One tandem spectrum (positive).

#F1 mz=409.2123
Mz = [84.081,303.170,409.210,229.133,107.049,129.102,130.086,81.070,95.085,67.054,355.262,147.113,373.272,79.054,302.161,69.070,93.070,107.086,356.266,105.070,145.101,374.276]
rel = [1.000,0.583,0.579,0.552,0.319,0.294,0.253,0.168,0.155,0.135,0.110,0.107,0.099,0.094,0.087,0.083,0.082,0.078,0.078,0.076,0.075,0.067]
ion = ["C5H10N+","C17H23N2O3+","precursor","C14H17N2O+","C7H7O+","C6H13N2O+","C6H12NO2+","C6H9+","C7H11+","C5H7+","","C6H15N2O2+","","C6H7+","","C5H9+","C7H9+","C8H11+","","C8H9+","C11H13+",""]
Assignment: Best ion formula, uncertain: C24H29N2O4+. Retention time: 402 s.

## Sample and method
Sample origin: Mus musculus
MS platform: Q Exactive
Project: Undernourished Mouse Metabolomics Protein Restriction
